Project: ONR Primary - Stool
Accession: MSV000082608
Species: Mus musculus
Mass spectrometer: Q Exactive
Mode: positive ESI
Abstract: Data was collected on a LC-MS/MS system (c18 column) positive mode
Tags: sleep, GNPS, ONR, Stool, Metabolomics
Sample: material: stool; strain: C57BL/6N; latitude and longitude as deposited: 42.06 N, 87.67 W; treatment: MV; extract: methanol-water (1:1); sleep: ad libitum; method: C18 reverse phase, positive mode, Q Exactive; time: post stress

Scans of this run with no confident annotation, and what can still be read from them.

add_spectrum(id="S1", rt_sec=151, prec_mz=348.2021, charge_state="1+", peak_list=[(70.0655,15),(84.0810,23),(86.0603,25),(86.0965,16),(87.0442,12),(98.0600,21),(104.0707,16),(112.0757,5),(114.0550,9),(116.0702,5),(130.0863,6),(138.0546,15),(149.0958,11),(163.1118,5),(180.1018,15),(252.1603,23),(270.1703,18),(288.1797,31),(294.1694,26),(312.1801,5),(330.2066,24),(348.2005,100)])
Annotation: Best ion formula, uncertain: C16H30NO7+. A better scan would help confirm this. Estimated probability 0.76.
Peak assignments: 70.0655 C4H8N+; 84.0810 C5H10N+; 86.0603 C4H8NO+; 86.0965 C5H12N+; 87.0442 C4H7O2+; 98.0600 C5H8NO+; 104.0707 C4H10NO2+; 112.0757 C6H10NO+; 114.0550 C5H8NO2+; 116.0702 C5H10NO2+; 130.0863 C6H12NO2+; 138.0546 C7H8NO2+; 149.0958 C10H13O+; 163.1118 C11H15O+; 180.1018 C10H14NO2+; 252.1603 C14H22NO3+ loss of C2H8O4; 270.1703 C14H24NO4+ loss of C2H6O3; 288.1797 C14H26NO5+ loss of C2H4O2; 294.1694 C16H24NO4+ loss of 3 H2O; 312.1801 C16H26NO5+ loss of 2 H2O; 348.2005 C16H30NO7+ (precursor)

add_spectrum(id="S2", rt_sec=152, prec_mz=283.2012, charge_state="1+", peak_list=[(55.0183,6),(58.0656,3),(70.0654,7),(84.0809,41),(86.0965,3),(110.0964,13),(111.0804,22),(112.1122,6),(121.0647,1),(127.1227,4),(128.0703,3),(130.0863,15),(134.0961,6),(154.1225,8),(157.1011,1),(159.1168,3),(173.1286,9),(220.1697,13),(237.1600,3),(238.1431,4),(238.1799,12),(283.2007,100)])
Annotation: Best ion formula, uncertain: C15H27N2O3+. Estimated probability 0.53.
Peak assignments: 55.0183 C3H3O+; 58.0656 C3H8N+; 70.0654 C4H8N+; 84.0809 C5H10N+; 86.0965 C5H12N+; 110.0964 C7H12N+; 111.0804 C7H11O+; 112.1122 C7H14N+; 127.1227 C7H15N2+; 128.0703 C6H10NO2+; 130.0863 C6H12NO2+; 134.0961 C9H12N+; 154.1225 C9H16NO+; 159.1168 C12H15+; 173.1286 C8H17N2O2+; 220.1697 C14H22NO+ loss of CH5NO2; 237.1600 C13H21N2O2+ loss of C2H6O; 238.1431 C13H20NO3+ loss of C2H7N; 238.1799 C14H24NO2+ loss of CH3NO; 283.2007 C15H27N2O3+ (precursor)

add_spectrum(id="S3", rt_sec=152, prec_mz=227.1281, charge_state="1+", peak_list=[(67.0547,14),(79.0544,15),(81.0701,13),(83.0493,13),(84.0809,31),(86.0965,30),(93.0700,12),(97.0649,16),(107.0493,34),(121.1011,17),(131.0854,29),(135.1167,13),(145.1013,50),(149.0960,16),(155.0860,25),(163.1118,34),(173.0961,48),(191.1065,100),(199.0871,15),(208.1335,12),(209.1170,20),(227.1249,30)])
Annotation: Losses from the precursor: H2O to 209.1170, 2 H2O to 191.1065, 3 H2O to 173.0961, CH2O2 + H2O to 163.1118. Small ions: 163.1118 C11H15O+, 149.0960 C10H13O+, 135.1167 C10H15+, 121.1011 C9H13+, 107.0493 C7H7O+, 97.0649 C6H9O+, 93.0700 C7H9+, 86.0965 C5H12N+, 84.0809 C5H10N+, 83.0493 C5H7O+, 81.0701 C6H9+, 79.0544 C6H7+, 67.0547 C5H7+. Often a marker: 86.0965 (leucine or isoleucine immonium), 84.0809 (lysine or pipecolate immonium); isomers are possible. No confident formula. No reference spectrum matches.

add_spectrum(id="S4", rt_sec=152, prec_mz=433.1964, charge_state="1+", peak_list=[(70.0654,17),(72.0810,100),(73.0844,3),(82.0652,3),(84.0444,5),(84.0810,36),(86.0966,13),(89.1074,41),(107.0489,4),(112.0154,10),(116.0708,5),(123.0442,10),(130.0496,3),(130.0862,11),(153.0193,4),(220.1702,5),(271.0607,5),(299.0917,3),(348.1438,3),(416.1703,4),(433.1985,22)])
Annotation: Tentative formulas, best first: C22H29N2O7+ (94% of fragment height). Top candidate: [M+H]+ of C22H28N2O7. If C22H29N2O7+: main product ions: 416.1703 C22H26NO7+, 271.0607 C15H11O5+, 220.1702 C14H22NO+, 130.0862 C6H12NO2+, 123.0442 C7H7O2+, 116.0708 C5H10NO2+, 89.1074 C4H13N2+, 86.0966 C5H12N+, 84.0810 C5H10N+, 84.0444 C4H6NO+, 72.0810 C4H10N+, 70.0654 C4H8N+. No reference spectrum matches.

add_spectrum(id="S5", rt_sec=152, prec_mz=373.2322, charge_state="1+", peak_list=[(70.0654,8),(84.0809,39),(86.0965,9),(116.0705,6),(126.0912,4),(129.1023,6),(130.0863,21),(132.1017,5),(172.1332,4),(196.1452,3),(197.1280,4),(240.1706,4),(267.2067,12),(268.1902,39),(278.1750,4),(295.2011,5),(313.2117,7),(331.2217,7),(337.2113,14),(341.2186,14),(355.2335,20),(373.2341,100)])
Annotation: Best ion formula, uncertain: C18H33N2O6+. Another ion of the same compound would help confirm this. Estimated probability 0.56.
Peak assignments: 70.0654 C4H8N+; 84.0809 C5H10N+; 86.0965 C5H12N+; 116.0705 C5H10NO2+; 126.0912 C7H12NO+; 129.1023 C6H13N2O+; 130.0863 C6H12NO2+; 132.1017 C6H14NO2+; 172.1332 C9H18NO2+; 197.1280 C10H17N2O2+; 267.2067 C15H27N2O2+; 268.1902 C15H26NO3+; 278.1750 C16H24NO3+ loss of C2H9NO3; 295.2011 C16H27N2O3+ loss of C2H6O3; 313.2117 C16H29N2O4+ loss of C2H4O2; 331.2217 C16H31N2O5+ loss of C2H2O; 337.2113 C18H29N2O4+ loss of 2 H2O; 373.2341 C18H33N2O6+ (precursor)

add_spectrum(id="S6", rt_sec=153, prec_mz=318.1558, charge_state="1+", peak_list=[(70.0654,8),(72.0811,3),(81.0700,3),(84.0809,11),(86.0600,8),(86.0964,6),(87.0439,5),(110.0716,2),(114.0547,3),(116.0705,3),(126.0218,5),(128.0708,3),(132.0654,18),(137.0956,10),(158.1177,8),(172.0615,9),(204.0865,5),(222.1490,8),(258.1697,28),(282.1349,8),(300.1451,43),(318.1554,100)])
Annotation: Losses from the precursor: H2O to 300.1451, 2 H2O to 282.1349. Small ions: 158.1177 C8H16NO2+, 132.0654 C5H10NO3+, 128.0708 C6H10NO2+, 116.0705 C5H10NO2+, 114.0547 C5H8NO2+, 87.0439 C4H7O2+, 86.0964 C5H12N+, 86.0600 C4H8NO+, 84.0809 C5H10N+, 81.0700 C6H9+, 72.0811 C4H10N+, 70.0654 C4H8N+. Often a marker: 84.0809 (lysine or pipecolate immonium), 70.0654 (proline immonium); isomers are possible. Tentative formulas, best first: C14H24NO7+ (86% of fragment height). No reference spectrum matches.

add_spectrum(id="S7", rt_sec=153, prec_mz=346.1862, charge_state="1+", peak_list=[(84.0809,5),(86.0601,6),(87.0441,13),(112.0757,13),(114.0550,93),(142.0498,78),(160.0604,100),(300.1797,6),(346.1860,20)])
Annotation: Small ions: 160.0604 C6H10NO4+, 142.0498 C6H8NO3+, 114.0550 C5H8NO2+, 112.0757 C6H10NO+, 87.0441 C4H7O2+, 86.0601 C4H8NO+. No confident formula. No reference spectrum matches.

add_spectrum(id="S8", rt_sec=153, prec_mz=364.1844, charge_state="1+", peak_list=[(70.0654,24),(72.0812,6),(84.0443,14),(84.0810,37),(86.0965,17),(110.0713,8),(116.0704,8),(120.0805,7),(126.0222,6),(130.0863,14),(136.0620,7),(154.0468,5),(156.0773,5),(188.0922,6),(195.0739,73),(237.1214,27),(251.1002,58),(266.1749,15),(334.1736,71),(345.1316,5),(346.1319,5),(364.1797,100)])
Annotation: Losses from the precursor: CH2O to 334.1736. Small ions: 136.0620 C5H6N5+, 130.0863 C6H12NO2+, 120.0805 C8H10N+, 116.0704 C5H10NO2+, 110.0713 C5H8N3+, 86.0965 C5H12N+, 84.0810 C5H10N+, 84.0443 C4H6NO+, 72.0812 C4H10N+, 70.0654 C4H8N+. Often a marker: 86.0965 (leucine or isoleucine immonium), 84.0810 (lysine or pipecolate immonium), 84.0443 (glutamate or glutamine fragment); isomers are possible. No confident formula. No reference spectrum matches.

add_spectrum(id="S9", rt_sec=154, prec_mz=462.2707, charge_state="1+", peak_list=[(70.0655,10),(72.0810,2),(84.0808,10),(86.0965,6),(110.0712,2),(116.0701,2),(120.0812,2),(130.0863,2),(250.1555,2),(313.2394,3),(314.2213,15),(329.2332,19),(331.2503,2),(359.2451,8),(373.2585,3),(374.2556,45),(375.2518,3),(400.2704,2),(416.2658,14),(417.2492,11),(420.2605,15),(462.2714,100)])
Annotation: Best ion formula, uncertain: C23H36N5O5+. A better scan would help confirm this. Estimated probability 0.78.
Peak assignments: 70.0655 C4H8N+; 72.0810 C4H10N+; 84.0808 C5H10N+; 86.0965 C5H12N+; 110.0712 C5H8N3+; 250.1555 C13H20N3O2+; 313.2394 C19H29N4+; 359.2451 C20H31N4O2+; 373.2585 C21H33N4O2+ loss of C2H3NO3; 374.2556 C20H32N5O2+ loss of C3H4O3; 400.2704 C22H34N5O2+ loss of CH2O3; 416.2658 C22H34N5O3+ loss of CH2O2; 417.2492 C22H33N4O4+ loss of CH3NO; 420.2605 C21H34N5O4+ loss of C2H2O; 462.2714 C23H36N5O5+ (precursor)

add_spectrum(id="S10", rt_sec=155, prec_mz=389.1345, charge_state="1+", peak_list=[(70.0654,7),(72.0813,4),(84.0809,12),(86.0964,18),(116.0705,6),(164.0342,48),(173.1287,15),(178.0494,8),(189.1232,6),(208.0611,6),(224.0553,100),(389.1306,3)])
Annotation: Small ions: 173.1287 C8H17N2O2+, 116.0705 C5H10NO2+, 86.0964 C5H12N+, 84.0809 C5H10N+, 70.0654 C4H8N+. Often a marker: 86.0964 (leucine or isoleucine immonium); isomers are possible. Tentative formulas, best first: C19H21N2O7+ (94% of fragment height). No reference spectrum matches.

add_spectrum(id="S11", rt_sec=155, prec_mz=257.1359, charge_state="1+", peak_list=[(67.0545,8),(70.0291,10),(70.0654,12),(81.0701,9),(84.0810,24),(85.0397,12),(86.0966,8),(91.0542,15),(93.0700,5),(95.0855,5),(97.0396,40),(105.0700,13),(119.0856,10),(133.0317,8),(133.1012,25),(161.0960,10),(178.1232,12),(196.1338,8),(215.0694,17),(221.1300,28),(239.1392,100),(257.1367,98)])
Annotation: Small ions: 133.1012 C10H13+, 119.0856 C9H11+, 105.0700 C8H9+, 97.0396 C4H5N2O+, 91.0542 C7H7+, 86.0966 C5H12N+, 85.0397 C3H5N2O+, 84.0810 C5H10N+, 81.0701 C6H9+, 70.0654 C4H8N+, 70.0291 C3H4NO+, 67.0545 C5H7+. Often a marker: 84.0810 (lysine or pipecolate immonium); isomers are possible. No confident formula. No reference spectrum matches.

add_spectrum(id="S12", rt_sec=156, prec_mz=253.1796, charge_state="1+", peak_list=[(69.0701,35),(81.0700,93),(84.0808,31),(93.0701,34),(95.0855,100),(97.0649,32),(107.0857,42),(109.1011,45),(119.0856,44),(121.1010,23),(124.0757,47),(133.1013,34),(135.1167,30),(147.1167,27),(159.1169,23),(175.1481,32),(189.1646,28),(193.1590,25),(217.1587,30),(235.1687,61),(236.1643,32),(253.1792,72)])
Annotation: Losses from the precursor: H2O to 235.1687, 2 H2O to 217.1587, C2H4O2 to 193.1590, CH2O2 + H2O to 189.1646. Small ions: 147.1167 C11H15+, 135.1167 C10H15+, 133.1013 C10H13+, 121.1010 C9H13+, 119.0856 C9H11+, 109.1011 C8H13+, 107.0857 C8H11+, 97.0649 C6H9O+, 95.0855 C7H11+, 93.0701 C7H9+, 81.0700 C6H9+, 69.0701 C5H9+. No confident formula. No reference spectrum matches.

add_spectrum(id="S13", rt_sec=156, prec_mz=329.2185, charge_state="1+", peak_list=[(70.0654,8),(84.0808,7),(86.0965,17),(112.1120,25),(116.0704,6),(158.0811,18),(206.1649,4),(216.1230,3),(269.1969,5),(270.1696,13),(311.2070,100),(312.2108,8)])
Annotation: Tentative formulas, best first: C15H29N4O4+ (93% of fragment height). Top candidate: [M+H]+ of C15H28N4O4. If C15H29N4O4+: fragments: 311.2070 C15H27N4O3+, 270.1696 C14H24NO4+, 269.1969 C13H25N4O2+, 158.0811 C7H12NO3+, 116.0704 C5H10NO2+, 112.1120 C7H14N+, 86.0965 C5H12N+, 84.0808 C5H10N+, 70.0654 C4H8N+. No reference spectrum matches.

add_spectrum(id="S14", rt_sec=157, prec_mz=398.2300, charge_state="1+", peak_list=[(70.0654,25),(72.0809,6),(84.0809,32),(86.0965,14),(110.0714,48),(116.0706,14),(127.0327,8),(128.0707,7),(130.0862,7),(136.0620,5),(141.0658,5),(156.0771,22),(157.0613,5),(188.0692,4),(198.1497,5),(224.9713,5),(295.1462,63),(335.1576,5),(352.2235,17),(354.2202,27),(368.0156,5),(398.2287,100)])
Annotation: Best ion formula, uncertain: C19H32N3O6+. Estimated probability 0.69.
Peak assignments: 70.0654 C4H8N+; 72.0809 C4H10N+; 84.0809 C5H10N+; 86.0965 C5H12N+; 110.0714 C5H8N3+; 116.0706 C5H10NO2+; 128.0707 C6H10NO2+; 130.0862 C6H12NO2+; 141.0658 C6H9N2O2+; 156.0771 C6H10N3O2+; 157.0613 C6H9N2O3+; 198.1497 C11H20NO2+; 352.2235 C18H30N3O4+ loss of CH2O2; 398.2287 C19H32N3O6+ (precursor)

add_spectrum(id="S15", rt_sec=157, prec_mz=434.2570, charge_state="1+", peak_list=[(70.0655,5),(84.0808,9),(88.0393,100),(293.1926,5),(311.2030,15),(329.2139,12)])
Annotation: Tentative formulas, best first: C21H40NO6S+ (94% of fragment height). Top candidate: [M+H]+ of C21H39NO6S. If C21H40NO6S+: peaks explained: 329.2139 C18H33O3S+, 311.2030 C18H31O2S+, 293.1926 C18H29OS+, 88.0393 C3H6NO2+, 84.0808 C5H10N+, 70.0655 C4H8N+. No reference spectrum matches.

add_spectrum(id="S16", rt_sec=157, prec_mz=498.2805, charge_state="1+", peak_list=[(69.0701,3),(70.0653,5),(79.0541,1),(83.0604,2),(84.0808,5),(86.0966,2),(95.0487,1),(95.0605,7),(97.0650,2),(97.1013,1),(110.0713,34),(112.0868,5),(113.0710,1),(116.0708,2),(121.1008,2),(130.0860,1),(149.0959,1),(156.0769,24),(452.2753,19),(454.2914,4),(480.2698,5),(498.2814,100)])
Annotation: Best ion formula, uncertain: C24H40N3O8+. A better scan would help confirm this. Estimated probability 0.76.
Peak assignments: 69.0701 C5H9+; 70.0653 C4H8N+; 83.0604 C4H7N2+; 84.0808 C5H10N+; 86.0966 C5H12N+; 95.0605 C5H7N2+; 97.1013 C7H13+; 110.0713 C5H8N3+; 112.0868 C5H10N3+; 116.0708 C5H10NO2+; 121.1008 C9H13+; 130.0860 C6H12NO2+; 149.0959 C10H13O+; 156.0769 C6H10N3O2+; 452.2753 C23H38N3O6+ loss of CH2O2; 454.2914 C23H40N3O6+ loss of CO2; 480.2698 C24H38N3O7+ loss of H2O; 498.2814 C24H40N3O8+ (precursor)

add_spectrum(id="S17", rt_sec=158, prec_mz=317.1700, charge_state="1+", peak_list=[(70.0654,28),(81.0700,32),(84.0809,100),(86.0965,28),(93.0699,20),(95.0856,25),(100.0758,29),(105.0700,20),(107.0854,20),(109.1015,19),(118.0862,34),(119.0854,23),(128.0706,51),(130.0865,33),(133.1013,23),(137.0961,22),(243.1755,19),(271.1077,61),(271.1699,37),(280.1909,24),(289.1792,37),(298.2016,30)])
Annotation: Likely formula C14H24N2O6 ([M+H]+, ion C14H25N2O6+). Likely class: Carboxylic acids and derivatives. A better scan would help confirm this. Estimated probability 0.76.
Peak assignments: 70.0654 C4H8N+; 81.0700 C6H9+; 84.0809 C5H10N+; 86.0965 C5H12N+; 93.0699 C7H9+; 95.0856 C7H11+; 100.0758 C5H10NO+; 105.0700 C8H9+; 107.0854 C8H11+; 109.1015 C8H13+; 118.0862 C5H12NO2+; 119.0854 C9H11+; 128.0706 C6H10NO2+; 130.0865 C6H12NO2+; 133.1013 C10H13+; 137.0961 C9H13O+

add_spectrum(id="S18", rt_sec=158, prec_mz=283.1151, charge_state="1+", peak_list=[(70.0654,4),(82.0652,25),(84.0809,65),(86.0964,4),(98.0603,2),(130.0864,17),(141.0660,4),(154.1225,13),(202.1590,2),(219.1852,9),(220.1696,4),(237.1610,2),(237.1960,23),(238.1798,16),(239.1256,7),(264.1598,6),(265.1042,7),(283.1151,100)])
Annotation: Losses from the precursor: H2O to 265.1042, CO2 to 239.1256. Small ions: 141.0660 C6H9N2O2+, 130.0864 C6H12NO2+, 86.0964 C5H12N+, 84.0809 C5H10N+, 82.0652 C5H8N+, 70.0654 C4H8N+. Often a marker: 84.0809 (lysine or pipecolate immonium); isomers are possible. No confident formula. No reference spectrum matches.

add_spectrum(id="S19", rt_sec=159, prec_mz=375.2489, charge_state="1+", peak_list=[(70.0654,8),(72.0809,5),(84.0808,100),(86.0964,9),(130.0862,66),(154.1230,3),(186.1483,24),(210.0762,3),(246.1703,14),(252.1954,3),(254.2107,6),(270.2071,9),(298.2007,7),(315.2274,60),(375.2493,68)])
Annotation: Best ion formula, uncertain: C18H35N2O6+. A better scan would help confirm this. Estimated probability 0.69.
Peak assignments: 70.0654 C4H8N+; 72.0809 C4H10N+; 84.0808 C5H10N+; 86.0964 C5H12N+; 130.0862 C6H12NO2+; 186.1483 C10H20NO2+; 246.1703 C12H24NO4+; 254.2107 C15H28NO2+; 270.2071 C15H28NO3+; 298.2007 C16H28NO4+ loss of C2H7NO2; 315.2274 C16H31N2O4+ loss of C2H4O2; 375.2493 C18H35N2O6+ (precursor)

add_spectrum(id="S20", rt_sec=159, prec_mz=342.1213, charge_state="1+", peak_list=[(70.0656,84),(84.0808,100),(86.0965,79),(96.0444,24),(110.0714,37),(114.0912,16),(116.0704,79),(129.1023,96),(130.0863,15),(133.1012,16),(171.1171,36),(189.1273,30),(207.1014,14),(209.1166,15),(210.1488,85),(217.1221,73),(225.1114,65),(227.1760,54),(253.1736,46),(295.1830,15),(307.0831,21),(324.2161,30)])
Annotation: Best ion formula, uncertain: C12H24NO8S+. A better scan would help confirm this.

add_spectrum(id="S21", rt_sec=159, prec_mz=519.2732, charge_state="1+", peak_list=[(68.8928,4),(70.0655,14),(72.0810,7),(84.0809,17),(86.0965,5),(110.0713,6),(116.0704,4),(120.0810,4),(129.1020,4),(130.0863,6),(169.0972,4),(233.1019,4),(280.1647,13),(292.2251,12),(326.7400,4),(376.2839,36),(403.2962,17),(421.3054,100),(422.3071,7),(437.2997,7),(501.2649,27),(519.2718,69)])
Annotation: Small ions: 130.0863 C6H12NO2+, 110.0713 C5H8N3+, 86.0965 C5H12N+, 84.0809 C5H10N+, 72.0810 C4H10N+, 70.0655 C4H8N+. Often a marker: 84.0809 (lysine or pipecolate immonium); isomers are possible. No confident formula. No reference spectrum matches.

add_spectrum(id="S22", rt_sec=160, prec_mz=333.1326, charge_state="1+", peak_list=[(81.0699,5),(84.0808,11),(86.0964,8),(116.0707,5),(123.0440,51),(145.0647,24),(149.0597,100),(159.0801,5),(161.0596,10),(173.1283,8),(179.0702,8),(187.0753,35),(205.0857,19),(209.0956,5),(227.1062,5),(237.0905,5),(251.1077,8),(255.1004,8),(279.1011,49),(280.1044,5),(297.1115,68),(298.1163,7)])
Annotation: Losses from the precursor: 2 H2O to 297.1115, 3 H2O to 279.1011, C6H10O4 to 187.0753. Small ions: 173.1283 C8H17N2O2+, 123.0440 C7H7O2+, 86.0964 C5H12N+, 84.0808 C5H10N+. No confident formula. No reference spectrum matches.
